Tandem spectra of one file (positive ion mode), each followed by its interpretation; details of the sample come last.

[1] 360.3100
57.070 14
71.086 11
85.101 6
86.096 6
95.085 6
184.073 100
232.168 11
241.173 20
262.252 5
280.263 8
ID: By mass alone: 95.085 C7H11+, 86.096 C5H12N+, 85.101 C6H13+, 71.086 C5H11+, 57.070 C4H9+. Formula: undetermined. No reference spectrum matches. It comes off at 839 s.

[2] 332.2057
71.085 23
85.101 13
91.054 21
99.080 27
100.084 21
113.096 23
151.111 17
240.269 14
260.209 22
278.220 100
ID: Tentative composition C16H30NO6+. The call may need more than this one scan. It comes off at 852 s.

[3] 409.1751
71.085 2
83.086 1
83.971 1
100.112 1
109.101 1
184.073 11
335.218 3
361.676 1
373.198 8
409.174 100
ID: Precursor loses HCl to 373.198. By mass alone: 109.101 C8H13+, 100.112 C6H14N+, 83.086 C6H11+, 71.085 C5H11+. Formula: undetermined. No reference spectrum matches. It comes off at 845 s.

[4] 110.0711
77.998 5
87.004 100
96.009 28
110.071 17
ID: Tentative composition C5H8N3+. This scan alone may not settle the call. Much of the strong signal is not assigned to this ion. It comes off at 871 s.

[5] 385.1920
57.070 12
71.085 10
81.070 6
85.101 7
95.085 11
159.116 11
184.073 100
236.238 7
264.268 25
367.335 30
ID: By mass alone: 159.116 C12H15+, 95.085 C7H11+, 85.101 C6H13+, 81.070 C6H9+, 71.085 C5H11+, 57.070 C4H9+. Formula: undetermined. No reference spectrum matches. It comes off at 848 s.

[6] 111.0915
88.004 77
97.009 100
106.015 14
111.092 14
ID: Ion formula C6H11N2+; adduct and structure open. This scan alone may not settle the call. Much of the strong signal is not assigned to this ion. It comes off at 839 s.

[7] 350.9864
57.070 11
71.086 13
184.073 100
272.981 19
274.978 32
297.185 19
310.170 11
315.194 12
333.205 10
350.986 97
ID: By mass alone: 71.086 C5H11+, 57.070 C4H9+. Formula: undetermined. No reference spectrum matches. It comes off at 839 s.

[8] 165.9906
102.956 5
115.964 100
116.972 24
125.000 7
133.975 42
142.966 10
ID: Reads as inorganic or metal-containing ion. Estimated probability 0.80. It comes off at 843 s.

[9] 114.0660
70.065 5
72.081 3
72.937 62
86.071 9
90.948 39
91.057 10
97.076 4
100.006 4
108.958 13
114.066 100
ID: Tentative composition C4H8N3O+. The call may need more than this one scan. It comes off at 846 s.

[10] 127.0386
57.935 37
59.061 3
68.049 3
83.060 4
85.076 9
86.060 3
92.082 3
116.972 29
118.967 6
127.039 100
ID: Reads as inorganic or metal-containing ion. Estimated probability 0.80. It comes off at 843 s.

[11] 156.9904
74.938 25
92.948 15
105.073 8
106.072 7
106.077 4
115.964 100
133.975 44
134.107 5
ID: Reads as inorganic or metal-containing ion. Estimated probability 0.80. It comes off at 840 s.

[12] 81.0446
54.034 100 C3H4N+ loss of HCN
79.054 11
81.045 46 C4H5N2+ precursor
ID: Ion C4H5N2+, likely [M+H]+ of C4H4N2; structure open. This scan alone may not settle the call. Estimated probability 0.84. It comes off at 862 s.
Ranked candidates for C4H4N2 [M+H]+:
0.41 Pyridazine, c1ccnnc1
0.08 Pyrimidine, c1cncnc1
0.06 Pyrazine, c1cnccn1
0.45 other

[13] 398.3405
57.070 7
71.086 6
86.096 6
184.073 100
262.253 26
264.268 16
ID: By mass alone: 86.096 C5H12N+, 71.086 C5H11+, 57.070 C4H9+. Formula: undetermined. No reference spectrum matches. It comes off at 841 s.

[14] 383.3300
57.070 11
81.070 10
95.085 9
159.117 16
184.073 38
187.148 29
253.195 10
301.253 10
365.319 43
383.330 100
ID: Precursor loses H2O to 365.319. By mass alone: 159.117 C12H15+, 95.085 C7H11+, 81.070 C6H9+, 57.070 C4H9+. Formula: undetermined. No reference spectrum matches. It comes off at 868 s.

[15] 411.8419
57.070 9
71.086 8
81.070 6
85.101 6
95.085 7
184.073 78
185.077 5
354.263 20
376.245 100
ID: By mass alone: 95.085 C7H11+, 85.101 C6H13+, 81.070 C6H9+, 71.086 C5H11+, 57.070 C4H9+. Formula: undetermined. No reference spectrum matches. It comes off at 842 s.

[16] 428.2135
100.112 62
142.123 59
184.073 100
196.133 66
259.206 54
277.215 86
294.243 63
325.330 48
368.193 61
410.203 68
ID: Precursor loses H2O to 410.203, C2H4O2 to 368.193. By mass alone: 142.123 C8H16NO+, 100.112 C6H14N+. Formula: undetermined. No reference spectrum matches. It comes off at 841 s.

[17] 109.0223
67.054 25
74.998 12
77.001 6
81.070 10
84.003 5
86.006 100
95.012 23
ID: Formula: undetermined. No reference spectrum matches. It comes off at 840 s.

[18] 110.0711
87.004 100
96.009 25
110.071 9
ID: Tentative composition C5H8N3+. This scan alone may not settle the call. Much of the strong signal is not assigned to this ion. It comes off at 850 s.

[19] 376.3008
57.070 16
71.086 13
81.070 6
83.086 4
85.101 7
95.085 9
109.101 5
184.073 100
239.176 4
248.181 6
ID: By mass alone: 109.101 C8H13+, 95.085 C7H11+, 85.101 C6H13+, 81.070 C6H9+, 71.086 C5H11+, 57.070 C4H9+. Formula: undetermined. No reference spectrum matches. It comes off at 847 s.

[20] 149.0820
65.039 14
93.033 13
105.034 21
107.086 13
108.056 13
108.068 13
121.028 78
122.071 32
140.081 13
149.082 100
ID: Ion C7H9N4+, likely [M+H]+ of C7H8N4; structure open. It comes off at 853 s.

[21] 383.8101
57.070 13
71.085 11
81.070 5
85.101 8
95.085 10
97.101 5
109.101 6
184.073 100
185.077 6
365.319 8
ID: By mass alone: 109.101 C8H13+, 97.101 C7H13+, 95.085 C7H11+, 85.101 C6H13+, 71.085 C5H11+, 57.070 C4H9+. Formula: undetermined. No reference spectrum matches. It comes off at 845 s.

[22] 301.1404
67.057 2
102.045 3
118.017 3
122.851 2
171.005 19
185.792 3
189.016 42 C8H6NaO4+
211.144 3
301.141 100 C16H22NaO4+ precursor
ID: [M+Na]+ of C16H22O4; best candidate, uncertain: MEHP, CCCCC(CC)COC(=O)c1ccccc1C(=O)O. Class: Benzene and substituted derivatives. Estimated probability 0.60. It comes off at 863 s.
Ranked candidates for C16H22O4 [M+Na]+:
0.60 MEHP, CCCCC(CC)COC(=O)c1ccccc1C(=O)O
0.03 Octyl hydrogen phthalate, CCCCCCCCOC(=O)c1ccccc1C(=O)O
0.03 Dibutyl phthalate, CCCCOC(=O)c1ccccc1C(=O)OCCCC
0.34 other

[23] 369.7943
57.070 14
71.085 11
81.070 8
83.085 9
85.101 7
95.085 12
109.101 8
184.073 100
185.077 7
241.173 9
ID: By mass alone: 109.101 C8H13+, 95.085 C7H11+, 85.101 C6H13+, 83.085 C6H11+, 81.070 C6H9+, 71.085 C5H11+, 57.070 C4H9+. Formula: undetermined. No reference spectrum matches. It comes off at 850 s.

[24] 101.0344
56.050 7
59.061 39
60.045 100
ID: Tentative composition C3H5N2O2+. Much of the strong signal is not assigned to this ion. It comes off at 854 s.

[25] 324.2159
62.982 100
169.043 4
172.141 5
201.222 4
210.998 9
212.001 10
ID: Tentative composition C18H30NO4+. It comes off at 859 s.

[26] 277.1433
55.054 14 C4H7+
57.070 18 C4H9+
81.070 12 C6H9+
93.070 17 C7H9+
107.085 16 C8H11+
121.101 15 C9H13+
135.117 17 C10H15+
149.023 100 C8H5O3+
149.132 16 C11H17+
259.205 12
ID: Ion C16H21O4+, likely [M+H]+ of C16H20O4; structure open. Class: Benzene and substituted derivatives. Estimated probability 0.81. It comes off at 840 s.

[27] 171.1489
55.055 2 C4H7+
72.044 24 C3H6NO+ loss of C6H13N
83.085 6 C6H11+ loss of C3H8N2O
89.071 45 C3H9N2O+ loss of C6H10
115.128 2
130.929 3
167.111 2
171.149 100 C9H19N2O+ precursor
ID: Ion C9H19N2O+, likely [M+H]+ of C9H18N2O; structure open. Estimated probability 0.89. It comes off at 868 s.
Ranked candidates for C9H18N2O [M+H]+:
0.28 3-Cyclohexyl-1,1-dimethylurea, CN(C)C(=O)NC1CCCCC1
0.72 other

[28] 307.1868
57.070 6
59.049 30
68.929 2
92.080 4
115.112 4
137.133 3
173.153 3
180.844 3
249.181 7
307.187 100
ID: By mass alone: 115.112 C7H15O+, 59.049 C3H7O+, 57.070 C4H9+. Ranked ion formulas (unconfirmed): C13H27N2O6+, score 0.09. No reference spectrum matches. It comes off at 854 s.

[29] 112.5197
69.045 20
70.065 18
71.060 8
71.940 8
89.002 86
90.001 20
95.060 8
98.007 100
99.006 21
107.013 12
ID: Formula: undetermined. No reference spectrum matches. It comes off at 843 s.

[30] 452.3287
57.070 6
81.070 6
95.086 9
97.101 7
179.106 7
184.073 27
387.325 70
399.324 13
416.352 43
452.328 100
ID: Precursor loses HCl to 416.352. By mass alone: 97.101 C7H13+, 95.086 C7H11+, 81.070 C6H9+, 57.070 C4H9+. Formula: undetermined. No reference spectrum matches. It comes off at 848 s.

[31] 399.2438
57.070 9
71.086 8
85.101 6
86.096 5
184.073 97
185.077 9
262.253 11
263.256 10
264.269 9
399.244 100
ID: By mass alone: 86.096 C5H12N+, 85.101 C6H13+, 71.086 C5H11+, 57.070 C4H9+. Formula: undetermined. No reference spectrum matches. It comes off at 841 s.

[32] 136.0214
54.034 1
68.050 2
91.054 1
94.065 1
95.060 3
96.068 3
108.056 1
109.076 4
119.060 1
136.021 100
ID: Tentative composition C7H6NS+. It comes off at 846 s.

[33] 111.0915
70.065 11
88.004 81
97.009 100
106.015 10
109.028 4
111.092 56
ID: Ion formula C6H11N2+; adduct and structure open. This scan alone may not settle the call. Much of the strong signal is not assigned to this ion. It comes off at 871 s.

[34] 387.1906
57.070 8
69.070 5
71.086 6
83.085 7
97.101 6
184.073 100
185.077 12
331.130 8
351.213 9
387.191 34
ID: By mass alone: 97.101 C7H13+, 83.085 C6H11+, 71.086 C5H11+, 69.070 C5H9+, 57.070 C4H9+. Ranked ion formulas (unconfirmed): C13H33N4O5P2+, score 0.09. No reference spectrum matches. It comes off at 841 s.

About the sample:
Species: Homo sapiens
Preparation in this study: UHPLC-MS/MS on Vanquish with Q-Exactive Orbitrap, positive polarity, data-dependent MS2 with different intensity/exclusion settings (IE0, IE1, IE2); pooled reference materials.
Sample: material: serum (reference material SRM 909c); method: LC-MS/MS positive, data-dependent MS2 setting IE2
Dataset: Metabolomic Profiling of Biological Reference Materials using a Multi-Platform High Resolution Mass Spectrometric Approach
Tags: Metabolomics, Biofluid
